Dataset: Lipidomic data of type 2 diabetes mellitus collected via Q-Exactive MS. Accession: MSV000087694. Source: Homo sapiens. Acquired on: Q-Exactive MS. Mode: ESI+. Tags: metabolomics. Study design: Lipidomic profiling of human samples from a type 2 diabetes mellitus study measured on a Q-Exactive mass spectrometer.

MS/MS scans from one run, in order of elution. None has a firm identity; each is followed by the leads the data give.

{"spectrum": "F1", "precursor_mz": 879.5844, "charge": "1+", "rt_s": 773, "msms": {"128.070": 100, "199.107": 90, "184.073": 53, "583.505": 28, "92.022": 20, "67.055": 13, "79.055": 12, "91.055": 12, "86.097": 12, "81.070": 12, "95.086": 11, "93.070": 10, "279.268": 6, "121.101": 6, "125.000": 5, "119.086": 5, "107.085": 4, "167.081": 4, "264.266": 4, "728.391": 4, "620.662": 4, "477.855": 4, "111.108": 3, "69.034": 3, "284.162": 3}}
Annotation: Small ions: 128.070 C6H10NO2+, 95.086 C7H11+, 93.070 C7H9+, 91.055 C7H7+, 86.097 C5H12N+, 81.070 C6H9+, 79.055 C6H7+, 67.055 C5H7+.

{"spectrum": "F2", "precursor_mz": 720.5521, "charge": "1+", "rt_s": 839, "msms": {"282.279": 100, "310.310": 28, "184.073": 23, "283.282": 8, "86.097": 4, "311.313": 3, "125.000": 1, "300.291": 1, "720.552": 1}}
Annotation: Ion formula probably C39H79NO8P+.

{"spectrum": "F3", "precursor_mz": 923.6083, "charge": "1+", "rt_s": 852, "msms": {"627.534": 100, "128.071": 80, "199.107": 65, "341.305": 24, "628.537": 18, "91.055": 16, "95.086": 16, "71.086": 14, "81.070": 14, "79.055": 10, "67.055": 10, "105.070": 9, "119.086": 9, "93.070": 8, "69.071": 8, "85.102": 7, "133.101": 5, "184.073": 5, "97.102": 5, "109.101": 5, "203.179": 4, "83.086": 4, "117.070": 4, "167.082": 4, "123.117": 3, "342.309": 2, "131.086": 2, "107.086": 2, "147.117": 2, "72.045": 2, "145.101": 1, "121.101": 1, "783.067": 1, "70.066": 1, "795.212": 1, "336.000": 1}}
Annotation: Small ions: 133.101 C10H13+, 128.071 C6H10NO2+, 119.086 C9H11+, 105.070 C8H9+, 97.102 C7H13+, 95.086 C7H11+, 93.070 C7H9+, 91.055 C7H7+, 85.102 C6H13+, 81.070 C6H9+, 79.055 C6H7+, 71.086 C5H11+, 67.055 C5H7+. Possible markers: 91.055 (benzyl or tropylium).

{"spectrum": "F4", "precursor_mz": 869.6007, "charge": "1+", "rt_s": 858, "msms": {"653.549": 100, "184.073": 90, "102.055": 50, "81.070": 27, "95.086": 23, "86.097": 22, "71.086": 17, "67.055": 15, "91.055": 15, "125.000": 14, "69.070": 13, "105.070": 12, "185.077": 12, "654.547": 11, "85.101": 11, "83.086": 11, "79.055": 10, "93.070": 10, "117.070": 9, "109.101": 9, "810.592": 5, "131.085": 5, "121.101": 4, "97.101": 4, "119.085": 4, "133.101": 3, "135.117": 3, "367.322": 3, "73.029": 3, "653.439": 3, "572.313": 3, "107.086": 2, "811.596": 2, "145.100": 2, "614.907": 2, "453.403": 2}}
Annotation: A weak lead: PS 41:5, C47H82NO10P, [M+NH4]+.
Fragment ions: 67.055 C5H7+ | 69.070 C5H9+ | 71.086 C5H11+ | 79.055 C6H7+ | 81.070 C6H9+ | 83.086 C6H11+ | 85.101 C6H13+ | 86.097 C5H12N+ | 91.055 C7H7+ | 93.070 C7H9+ | 95.086 C7H11+ | 102.055 C4H8NO2+ | 105.070 C8H9+ | 109.101 C8H13+ | 117.070 C9H9+ | 125.000 C2H6O4P+ | 131.085 C10H11+ | 184.073 C5H15NO4P+ | 654.547 C42H72NO4+

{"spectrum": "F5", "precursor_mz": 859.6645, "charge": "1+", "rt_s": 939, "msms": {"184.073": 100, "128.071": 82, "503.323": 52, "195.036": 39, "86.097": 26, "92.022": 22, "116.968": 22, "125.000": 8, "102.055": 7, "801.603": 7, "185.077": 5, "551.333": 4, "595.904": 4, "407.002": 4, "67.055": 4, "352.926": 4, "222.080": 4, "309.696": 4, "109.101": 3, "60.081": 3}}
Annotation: Small ions: 128.071 C6H10NO2+, 102.055 C4H8NO2+, 86.097 C5H12N+.

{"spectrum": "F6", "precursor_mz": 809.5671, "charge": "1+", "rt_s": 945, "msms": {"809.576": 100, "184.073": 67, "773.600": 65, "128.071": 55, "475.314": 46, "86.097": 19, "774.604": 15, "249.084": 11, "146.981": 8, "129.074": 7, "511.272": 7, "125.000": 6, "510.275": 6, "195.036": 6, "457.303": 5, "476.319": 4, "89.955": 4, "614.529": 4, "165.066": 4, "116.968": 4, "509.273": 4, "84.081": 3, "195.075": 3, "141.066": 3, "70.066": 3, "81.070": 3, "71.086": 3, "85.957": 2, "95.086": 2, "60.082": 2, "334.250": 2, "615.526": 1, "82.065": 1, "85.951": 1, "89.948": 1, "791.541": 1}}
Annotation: Small ions: 128.071 C6H10NO2+, 86.097 C5H12N+.

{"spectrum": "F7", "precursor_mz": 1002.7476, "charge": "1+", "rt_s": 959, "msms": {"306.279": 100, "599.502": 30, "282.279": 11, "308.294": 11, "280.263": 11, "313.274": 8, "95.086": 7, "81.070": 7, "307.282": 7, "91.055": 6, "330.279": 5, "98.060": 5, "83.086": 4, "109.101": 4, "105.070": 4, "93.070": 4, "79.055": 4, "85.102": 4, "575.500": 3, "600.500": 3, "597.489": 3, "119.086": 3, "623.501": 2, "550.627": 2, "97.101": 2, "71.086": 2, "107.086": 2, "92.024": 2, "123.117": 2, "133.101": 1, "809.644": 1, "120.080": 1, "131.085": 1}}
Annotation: Small ions: 95.086 C7H11+, 91.055 C7H7+, 81.070 C6H9+.

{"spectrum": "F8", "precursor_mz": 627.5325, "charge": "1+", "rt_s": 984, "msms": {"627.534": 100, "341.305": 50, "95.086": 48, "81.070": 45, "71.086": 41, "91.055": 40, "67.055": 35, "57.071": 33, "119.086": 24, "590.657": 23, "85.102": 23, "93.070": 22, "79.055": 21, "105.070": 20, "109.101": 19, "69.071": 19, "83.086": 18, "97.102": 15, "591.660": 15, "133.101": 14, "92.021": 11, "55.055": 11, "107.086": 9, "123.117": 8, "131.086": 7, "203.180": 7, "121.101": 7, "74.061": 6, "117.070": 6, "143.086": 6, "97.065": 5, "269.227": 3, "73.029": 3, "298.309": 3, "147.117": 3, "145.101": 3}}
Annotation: Ion formula probably C41H71O4+.
Fragment ions: 55.055 C4H7+ | 57.071 C4H9+ | 67.055 C5H7+ | 69.071 C5H9+ | 71.086 C5H11+ | 73.029 C3H5O2+ | 79.055 C6H7+ | 81.070 C6H9+ | 83.086 C6H11+ | 85.102 C6H13+ | 91.055 C7H7+ | 93.070 C7H9+ | 95.086 C7H11+ | 97.065 C6H9O+ | 97.102 C7H13+ | 105.070 C8H9+ | 107.086 C8H11+ | 109.101 C8H13+ | 117.070 C9H9+ | 119.086 C9H11+ | 121.101 C9H13+ | 123.117 C9H15+ | 131.086 C10H11+ | 133.101 C10H13+ | 143.086 C11H11+ | 145.101 C11H13+ | 147.117 C11H15+ | 203.180 C15H23+ | 269.227 C20H29+ | 341.305 C21H41O3+ | 627.534 C41H71O4+ precursor

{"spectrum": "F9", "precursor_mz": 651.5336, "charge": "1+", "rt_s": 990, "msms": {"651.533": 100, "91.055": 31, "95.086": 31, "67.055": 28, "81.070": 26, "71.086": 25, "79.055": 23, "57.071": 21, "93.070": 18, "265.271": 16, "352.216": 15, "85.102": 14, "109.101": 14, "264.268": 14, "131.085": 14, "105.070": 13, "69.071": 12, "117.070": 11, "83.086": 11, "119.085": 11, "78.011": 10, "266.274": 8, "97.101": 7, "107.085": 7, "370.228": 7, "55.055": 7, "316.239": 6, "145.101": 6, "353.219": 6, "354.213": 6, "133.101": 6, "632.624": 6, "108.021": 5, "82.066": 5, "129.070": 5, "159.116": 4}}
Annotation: Ion formula probably C43H71O4+.
Fragment ions: 55.055 C4H7+ | 57.071 C4H9+ | 67.055 C5H7+ | 69.071 C5H9+ | 71.086 C5H11+ | 79.055 C6H7+ | 81.070 C6H9+ | 83.086 C6H11+ | 85.102 C6H13+ | 91.055 C7H7+ | 93.070 C7H9+ | 95.086 C7H11+ | 97.101 C7H13+ | 105.070 C8H9+ | 107.085 C8H11+ | 108.021 C6H4O2+• | 109.101 C8H13+ | 117.070 C9H9+ | 119.085 C9H11+ | 129.070 C10H9+ | 131.085 C10H11+ | 133.101 C10H13+ | 145.101 C11H13+ | 159.116 C12H15+ | 651.533 C43H71O4+ precursor

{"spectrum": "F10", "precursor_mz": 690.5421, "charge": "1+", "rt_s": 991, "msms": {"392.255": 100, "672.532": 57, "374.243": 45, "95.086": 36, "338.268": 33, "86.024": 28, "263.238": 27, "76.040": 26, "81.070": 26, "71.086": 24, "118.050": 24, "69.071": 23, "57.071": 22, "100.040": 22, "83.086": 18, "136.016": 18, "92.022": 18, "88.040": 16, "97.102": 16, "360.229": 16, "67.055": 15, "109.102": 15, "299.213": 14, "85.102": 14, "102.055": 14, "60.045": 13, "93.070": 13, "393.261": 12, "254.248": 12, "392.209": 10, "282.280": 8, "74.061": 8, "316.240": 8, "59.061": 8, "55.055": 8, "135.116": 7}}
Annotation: Mass differences fit H2O to 672.532. Small ions: 118.050 C4H8NO3+, 109.102 C8H13+, 102.055 C4H8NO2+, 100.040 C4H6NO2+, 97.102 C7H13+, 95.086 C7H11+, 93.070 C7H9+, 88.040 C3H6NO2+, 86.024 C3H4NO2+, 85.102 C6H13+, 83.086 C6H11+, 81.070 C6H9+, 76.040 C2H6NO2+, 74.061 C3H8NO+, 71.086 C5H11+, 67.055 C5H7+, 60.045 C2H6NO+, 59.061 C2H7N2+, 55.055 C4H7+.

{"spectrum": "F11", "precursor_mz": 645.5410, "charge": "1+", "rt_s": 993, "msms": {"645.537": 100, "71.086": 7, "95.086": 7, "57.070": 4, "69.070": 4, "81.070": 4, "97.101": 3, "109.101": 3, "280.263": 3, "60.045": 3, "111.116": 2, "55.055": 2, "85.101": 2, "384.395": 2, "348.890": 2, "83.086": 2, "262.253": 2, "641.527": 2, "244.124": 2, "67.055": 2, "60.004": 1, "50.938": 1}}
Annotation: Small ions: 109.101 C8H13+, 97.101 C7H13+, 95.086 C7H11+, 85.101 C6H13+, 83.086 C6H11+, 81.070 C6H9+, 71.086 C5H11+, 69.070 C5H9+, 67.055 C5H7+, 57.070 C4H9+, 55.055 C4H7+.

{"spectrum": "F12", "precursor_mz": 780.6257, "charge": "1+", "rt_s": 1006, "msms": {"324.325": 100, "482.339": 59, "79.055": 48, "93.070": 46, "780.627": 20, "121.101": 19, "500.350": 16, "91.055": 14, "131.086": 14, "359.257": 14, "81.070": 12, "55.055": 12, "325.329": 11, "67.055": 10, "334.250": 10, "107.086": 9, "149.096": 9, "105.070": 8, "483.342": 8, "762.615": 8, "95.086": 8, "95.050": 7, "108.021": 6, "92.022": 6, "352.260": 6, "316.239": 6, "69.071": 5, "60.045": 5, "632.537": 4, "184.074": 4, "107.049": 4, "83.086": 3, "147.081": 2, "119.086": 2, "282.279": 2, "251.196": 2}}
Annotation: Small ions: 131.086 C10H11+, 121.101 C9H13+, 107.086 C8H11+, 105.070 C8H9+, 95.086 C7H11+, 95.050 C6H7O+, 93.070 C7H9+, 91.055 C7H7+, 81.070 C6H9+, 79.055 C6H7+, 69.071 C5H9+, 67.055 C5H7+.

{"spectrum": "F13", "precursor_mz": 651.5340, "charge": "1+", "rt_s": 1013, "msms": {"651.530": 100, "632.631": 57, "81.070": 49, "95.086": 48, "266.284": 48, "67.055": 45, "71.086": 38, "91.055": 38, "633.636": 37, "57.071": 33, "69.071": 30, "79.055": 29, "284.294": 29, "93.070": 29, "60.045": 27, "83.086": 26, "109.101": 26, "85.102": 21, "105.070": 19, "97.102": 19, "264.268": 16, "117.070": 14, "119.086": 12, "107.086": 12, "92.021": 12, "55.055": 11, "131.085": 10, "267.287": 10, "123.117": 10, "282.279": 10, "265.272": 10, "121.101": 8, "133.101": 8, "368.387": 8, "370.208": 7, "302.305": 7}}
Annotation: Small ions: 133.101 C10H13+, 131.085 C10H11+, 123.117 C9H15+, 121.101 C9H13+, 119.086 C9H11+, 117.070 C9H9+, 109.101 C8H13+, 107.086 C8H11+, 105.070 C8H9+, 97.102 C7H13+, 95.086 C7H11+, 93.070 C7H9+, 91.055 C7H7+, 85.102 C6H13+, 83.086 C6H11+, 81.070 C6H9+, 79.055 C6H7+, 71.086 C5H11+, 69.071 C5H9+, 67.055 C5H7+, 55.055 C4H7+. Possible markers: 91.055 (benzyl or tropylium).

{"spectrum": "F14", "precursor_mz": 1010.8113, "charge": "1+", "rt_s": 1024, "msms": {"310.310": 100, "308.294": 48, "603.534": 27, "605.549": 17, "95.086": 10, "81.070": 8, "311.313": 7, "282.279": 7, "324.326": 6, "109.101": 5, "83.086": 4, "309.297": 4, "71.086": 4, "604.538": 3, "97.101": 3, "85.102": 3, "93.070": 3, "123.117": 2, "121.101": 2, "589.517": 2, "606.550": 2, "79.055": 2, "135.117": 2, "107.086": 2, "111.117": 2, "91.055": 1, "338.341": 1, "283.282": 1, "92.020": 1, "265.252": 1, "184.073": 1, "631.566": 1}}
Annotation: Ion formula probably C59H113NO9P+.

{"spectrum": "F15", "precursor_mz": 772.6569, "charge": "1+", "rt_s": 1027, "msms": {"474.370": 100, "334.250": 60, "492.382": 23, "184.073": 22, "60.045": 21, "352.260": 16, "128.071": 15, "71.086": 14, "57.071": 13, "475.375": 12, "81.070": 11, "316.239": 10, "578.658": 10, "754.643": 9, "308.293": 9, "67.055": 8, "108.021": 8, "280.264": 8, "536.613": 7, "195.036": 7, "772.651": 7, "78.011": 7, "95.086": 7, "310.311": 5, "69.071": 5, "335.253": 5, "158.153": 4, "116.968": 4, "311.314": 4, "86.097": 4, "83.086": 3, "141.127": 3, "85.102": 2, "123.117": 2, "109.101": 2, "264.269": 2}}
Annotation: Small ions: 128.071 C6H10NO2+, 95.086 C7H11+, 81.070 C6H9+, 71.086 C5H11+, 67.055 C5H7+.
